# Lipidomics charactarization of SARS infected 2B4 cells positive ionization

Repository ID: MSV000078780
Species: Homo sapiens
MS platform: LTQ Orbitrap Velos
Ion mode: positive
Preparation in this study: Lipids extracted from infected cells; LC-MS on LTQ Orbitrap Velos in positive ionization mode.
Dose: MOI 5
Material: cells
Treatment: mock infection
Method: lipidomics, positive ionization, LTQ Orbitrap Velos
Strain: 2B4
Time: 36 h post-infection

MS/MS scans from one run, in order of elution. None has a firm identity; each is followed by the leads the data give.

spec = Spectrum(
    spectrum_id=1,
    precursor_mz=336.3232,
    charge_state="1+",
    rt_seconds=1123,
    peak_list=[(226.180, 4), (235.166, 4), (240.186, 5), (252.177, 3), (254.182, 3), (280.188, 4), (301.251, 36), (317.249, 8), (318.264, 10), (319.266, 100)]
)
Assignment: Ion formula C22H42NO+; adduct and structure open. This scan alone may not settle the call. Much of the strong signal is not assigned to this ion.

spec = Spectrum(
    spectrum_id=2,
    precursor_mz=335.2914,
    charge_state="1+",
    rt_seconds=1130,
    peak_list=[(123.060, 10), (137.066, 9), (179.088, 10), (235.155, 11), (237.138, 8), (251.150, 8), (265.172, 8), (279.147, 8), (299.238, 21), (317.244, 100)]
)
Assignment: Ion formula C22H39O2+; adduct and structure open. This scan alone may not settle the call. Much of the strong signal is not assigned to this ion.

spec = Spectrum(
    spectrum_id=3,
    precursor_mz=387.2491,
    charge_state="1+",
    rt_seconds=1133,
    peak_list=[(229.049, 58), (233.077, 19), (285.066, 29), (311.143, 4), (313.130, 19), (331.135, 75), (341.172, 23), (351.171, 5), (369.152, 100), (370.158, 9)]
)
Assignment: Tentative composition C24H35O4+. This scan alone may not settle the call. Much of the strong signal is not assigned to this ion.

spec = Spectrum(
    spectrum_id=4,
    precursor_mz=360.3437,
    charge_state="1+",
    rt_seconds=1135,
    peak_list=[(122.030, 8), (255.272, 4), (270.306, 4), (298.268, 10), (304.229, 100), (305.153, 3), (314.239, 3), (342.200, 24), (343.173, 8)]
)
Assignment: Tentative composition C21H46NO3+. This scan alone may not settle the call. Much of the strong signal is not assigned to this ion.

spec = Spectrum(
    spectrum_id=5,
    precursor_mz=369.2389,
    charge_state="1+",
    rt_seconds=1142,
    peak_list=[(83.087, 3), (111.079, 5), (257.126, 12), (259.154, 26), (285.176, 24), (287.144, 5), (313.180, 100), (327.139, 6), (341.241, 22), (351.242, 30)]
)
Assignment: Ion formula C24H33O3+; adduct and structure open. This scan alone may not settle the call.

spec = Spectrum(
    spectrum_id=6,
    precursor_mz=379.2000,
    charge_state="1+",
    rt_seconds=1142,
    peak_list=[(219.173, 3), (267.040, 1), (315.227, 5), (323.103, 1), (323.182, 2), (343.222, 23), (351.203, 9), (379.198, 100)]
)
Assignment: Tentative composition C20H33ClNaO3+.
Peaks:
  219.173 = C15H23O+
  315.227 = C19H32NaO2+
  343.222 = C20H32NaO3+
  351.203 = C19H33ClNaO2+
  379.198 = C20H33ClNaO3+ (precursor)

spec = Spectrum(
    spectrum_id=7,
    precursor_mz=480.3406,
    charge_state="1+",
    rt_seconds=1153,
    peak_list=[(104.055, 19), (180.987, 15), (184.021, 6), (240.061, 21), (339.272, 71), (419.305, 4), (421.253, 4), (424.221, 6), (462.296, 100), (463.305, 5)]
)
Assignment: Ion formula C24H51NO6P+; adduct and structure open. This scan alone may not settle the call.

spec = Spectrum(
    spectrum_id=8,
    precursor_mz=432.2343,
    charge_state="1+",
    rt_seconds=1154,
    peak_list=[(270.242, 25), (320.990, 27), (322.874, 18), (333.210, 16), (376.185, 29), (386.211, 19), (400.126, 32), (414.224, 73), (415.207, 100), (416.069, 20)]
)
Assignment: Tentative composition C24H34NO6+.

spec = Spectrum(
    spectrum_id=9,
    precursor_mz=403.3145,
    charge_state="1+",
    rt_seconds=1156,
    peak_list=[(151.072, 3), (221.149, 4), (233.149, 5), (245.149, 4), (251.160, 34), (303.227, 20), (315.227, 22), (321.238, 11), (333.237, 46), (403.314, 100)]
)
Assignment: Ranked ion formulas (unconfirmed): C24H44NaO3+, score 0.10.

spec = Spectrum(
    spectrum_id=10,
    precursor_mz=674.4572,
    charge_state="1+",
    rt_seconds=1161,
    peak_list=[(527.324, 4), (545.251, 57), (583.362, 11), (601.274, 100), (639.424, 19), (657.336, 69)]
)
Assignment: Tentative composition C39H64NO8+. This scan alone may not settle the call. Much of the strong signal is not assigned to this ion.

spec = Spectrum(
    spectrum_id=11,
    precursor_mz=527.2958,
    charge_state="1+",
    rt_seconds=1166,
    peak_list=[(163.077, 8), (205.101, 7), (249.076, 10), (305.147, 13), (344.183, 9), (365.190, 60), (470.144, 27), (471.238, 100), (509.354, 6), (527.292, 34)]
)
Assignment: Tentative composition C31H43O7+. This scan alone may not settle the call.

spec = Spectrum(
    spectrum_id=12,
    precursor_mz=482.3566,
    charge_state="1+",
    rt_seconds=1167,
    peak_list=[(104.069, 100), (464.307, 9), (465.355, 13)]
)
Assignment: Tentative composition C24H53NO6P+. This scan alone may not settle the call.
Peaks:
  104.069 = C4H10NO2+

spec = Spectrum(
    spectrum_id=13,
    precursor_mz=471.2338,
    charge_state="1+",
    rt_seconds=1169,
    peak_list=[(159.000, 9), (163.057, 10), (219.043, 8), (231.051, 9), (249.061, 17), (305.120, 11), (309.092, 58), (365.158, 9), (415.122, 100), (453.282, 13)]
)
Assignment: Ion formula C27H35O7+; adduct and structure open. This scan alone may not settle the call. Much of the strong signal is not assigned to this ion.

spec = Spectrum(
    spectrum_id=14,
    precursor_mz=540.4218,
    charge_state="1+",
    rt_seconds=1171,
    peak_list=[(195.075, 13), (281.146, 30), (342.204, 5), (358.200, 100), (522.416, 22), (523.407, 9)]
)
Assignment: Tentative composition C31H58NO6+. This scan alone may not settle the call. Much of the strong signal is not assigned to this ion.

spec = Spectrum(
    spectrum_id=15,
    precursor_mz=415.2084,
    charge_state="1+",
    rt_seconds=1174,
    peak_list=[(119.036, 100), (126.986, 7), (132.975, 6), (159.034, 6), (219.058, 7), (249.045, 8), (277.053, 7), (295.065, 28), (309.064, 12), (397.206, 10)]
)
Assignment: Ion formula C24H31O6+; adduct and structure open. This scan alone may not settle the call. Much of the strong signal is not assigned to this ion.

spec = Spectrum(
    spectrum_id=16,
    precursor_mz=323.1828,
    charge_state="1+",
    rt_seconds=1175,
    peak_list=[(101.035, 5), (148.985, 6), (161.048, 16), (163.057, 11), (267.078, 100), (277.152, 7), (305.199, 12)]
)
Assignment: Tentative composition C18H27O5+. This scan alone may not settle the call. Much of the strong signal is not assigned to this ion.

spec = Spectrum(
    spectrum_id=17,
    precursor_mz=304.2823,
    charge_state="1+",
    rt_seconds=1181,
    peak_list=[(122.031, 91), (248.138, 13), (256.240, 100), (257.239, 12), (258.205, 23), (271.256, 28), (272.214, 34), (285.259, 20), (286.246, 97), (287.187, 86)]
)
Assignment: Tentative composition C17H38NO3+. This scan alone may not settle the call.

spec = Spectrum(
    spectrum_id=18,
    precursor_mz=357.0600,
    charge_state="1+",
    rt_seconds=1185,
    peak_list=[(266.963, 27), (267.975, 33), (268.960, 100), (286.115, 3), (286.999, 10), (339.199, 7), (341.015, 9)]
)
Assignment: Reads as inorganic or metal-containing ion. This scan alone may not settle the call.

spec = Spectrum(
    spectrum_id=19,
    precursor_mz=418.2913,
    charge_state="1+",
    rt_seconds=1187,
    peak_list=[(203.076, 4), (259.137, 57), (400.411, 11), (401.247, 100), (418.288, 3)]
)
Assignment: Tentative composition C25H40NO4+. This scan alone may not settle the call. Much of the strong signal is not assigned to this ion.

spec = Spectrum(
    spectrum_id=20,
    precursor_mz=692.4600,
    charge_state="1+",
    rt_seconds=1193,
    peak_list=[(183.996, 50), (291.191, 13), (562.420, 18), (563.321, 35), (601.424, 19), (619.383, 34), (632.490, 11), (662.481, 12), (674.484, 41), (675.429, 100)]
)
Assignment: Tentative composition C41H62N3O6+. This scan alone may not settle the call.

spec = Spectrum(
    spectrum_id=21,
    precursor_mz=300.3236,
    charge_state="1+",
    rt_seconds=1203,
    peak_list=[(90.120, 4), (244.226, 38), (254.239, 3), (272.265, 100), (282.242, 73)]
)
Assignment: Ion formula C19H42NO+; adduct and structure open. This scan alone may not settle the call.

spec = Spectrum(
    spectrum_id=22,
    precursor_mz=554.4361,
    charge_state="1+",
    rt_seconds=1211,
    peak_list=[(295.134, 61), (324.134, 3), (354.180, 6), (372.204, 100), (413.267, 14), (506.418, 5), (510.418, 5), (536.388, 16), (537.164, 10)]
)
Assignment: Tentative composition C32H60NO6+. This scan alone may not settle the call.

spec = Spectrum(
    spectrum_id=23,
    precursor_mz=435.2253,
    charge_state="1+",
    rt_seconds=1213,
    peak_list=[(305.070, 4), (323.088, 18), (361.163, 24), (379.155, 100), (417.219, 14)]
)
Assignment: Ranked ion formulas (unconfirmed): C26H31N2O4+, score 0.11.

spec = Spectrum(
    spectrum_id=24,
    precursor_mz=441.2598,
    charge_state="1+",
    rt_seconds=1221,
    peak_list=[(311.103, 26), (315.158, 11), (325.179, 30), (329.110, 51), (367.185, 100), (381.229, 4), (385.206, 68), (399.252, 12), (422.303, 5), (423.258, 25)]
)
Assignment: Ion formula C27H37O5+; adduct and structure open. This scan alone may not settle the call. Much of the strong signal is not assigned to this ion.

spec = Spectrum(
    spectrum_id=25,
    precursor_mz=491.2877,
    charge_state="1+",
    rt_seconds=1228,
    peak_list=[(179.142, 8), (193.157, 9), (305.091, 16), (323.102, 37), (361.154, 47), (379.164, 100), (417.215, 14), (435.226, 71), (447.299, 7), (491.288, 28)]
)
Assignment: Ion C28H44O5P+, likely [M+H]+ of C28H43O5P; structure open.
Peaks:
  179.142 = C12H19O+
  193.157 = C13H21O+
  305.091 = C16H18O4P+
  323.102 = C16H20O5P+
  361.154 = C20H26O4P+
  379.164 = C20H28O5P+
  417.215 = C24H34O4P+
  435.226 = C24H36O5P+
  447.299 = C27H44O3P+
  491.288 = C28H44O5P+ (precursor)

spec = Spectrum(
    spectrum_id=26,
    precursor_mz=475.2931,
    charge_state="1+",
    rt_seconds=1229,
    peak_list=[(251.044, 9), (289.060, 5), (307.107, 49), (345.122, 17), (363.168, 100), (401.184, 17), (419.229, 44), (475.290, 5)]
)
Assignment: Ion C28H44O4P+, likely [M+H]+ of C28H43O4P; structure open. Much of the strong signal is not assigned to this ion.

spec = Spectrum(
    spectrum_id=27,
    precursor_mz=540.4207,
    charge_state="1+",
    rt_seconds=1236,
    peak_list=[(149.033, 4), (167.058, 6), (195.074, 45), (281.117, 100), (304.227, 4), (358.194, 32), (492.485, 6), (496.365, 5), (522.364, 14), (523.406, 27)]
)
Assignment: Tentative composition C31H58NO6+. This scan alone may not settle the call.

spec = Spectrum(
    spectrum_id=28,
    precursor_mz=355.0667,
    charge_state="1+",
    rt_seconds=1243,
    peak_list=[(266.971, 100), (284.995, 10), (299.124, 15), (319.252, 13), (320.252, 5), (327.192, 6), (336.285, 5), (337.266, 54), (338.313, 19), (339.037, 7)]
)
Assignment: Reads as siloxane background ion. This scan alone may not settle the call.

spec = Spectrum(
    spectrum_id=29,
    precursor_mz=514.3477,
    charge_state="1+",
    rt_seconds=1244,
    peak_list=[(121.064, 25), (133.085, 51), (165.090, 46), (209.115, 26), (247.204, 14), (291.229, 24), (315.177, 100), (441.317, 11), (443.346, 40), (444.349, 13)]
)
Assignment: Ion C31H48NO5+, likely [M+NH4]+ of C31H44O5; structure open.
Peaks:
  121.064 = C8H9O+
  165.090 = C10H13O2+
  209.115 = C12H17O3+
  247.204 = C17H27O+
  291.229 = C19H31O2+

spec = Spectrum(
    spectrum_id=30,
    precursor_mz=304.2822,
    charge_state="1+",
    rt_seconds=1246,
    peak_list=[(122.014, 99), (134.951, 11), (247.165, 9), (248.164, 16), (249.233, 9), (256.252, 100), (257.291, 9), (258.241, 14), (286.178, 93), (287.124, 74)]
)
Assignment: Ion formula C17H38NO3+; adduct and structure open. This scan alone may not settle the call.

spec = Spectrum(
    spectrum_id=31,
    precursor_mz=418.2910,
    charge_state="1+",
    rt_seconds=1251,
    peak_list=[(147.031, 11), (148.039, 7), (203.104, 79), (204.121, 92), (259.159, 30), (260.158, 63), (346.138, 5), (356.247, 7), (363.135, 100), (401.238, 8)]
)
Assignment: Ion formula C25H40NO4+; adduct and structure open. This scan alone may not settle the call. Much of the strong signal is not assigned to this ion.

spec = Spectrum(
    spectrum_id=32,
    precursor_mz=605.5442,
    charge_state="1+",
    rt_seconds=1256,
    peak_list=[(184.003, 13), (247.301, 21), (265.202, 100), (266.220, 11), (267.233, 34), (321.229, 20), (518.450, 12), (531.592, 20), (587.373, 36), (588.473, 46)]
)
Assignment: Ion formula C39H73O4+; adduct and structure open. This scan alone may not settle the call.

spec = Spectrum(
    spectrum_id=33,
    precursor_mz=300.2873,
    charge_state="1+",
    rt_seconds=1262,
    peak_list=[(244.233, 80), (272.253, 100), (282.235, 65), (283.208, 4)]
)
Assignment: Ion formula C18H38NO2+; adduct and structure open. Much of the strong signal is not assigned to this ion.

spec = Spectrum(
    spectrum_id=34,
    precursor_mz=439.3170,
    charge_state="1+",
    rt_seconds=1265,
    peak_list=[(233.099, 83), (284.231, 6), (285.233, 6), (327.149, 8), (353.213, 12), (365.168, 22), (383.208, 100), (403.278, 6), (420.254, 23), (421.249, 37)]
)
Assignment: Ion formula C29H43O3+; adduct and structure open. This scan alone may not settle the call. Much of the strong signal is not assigned to this ion.
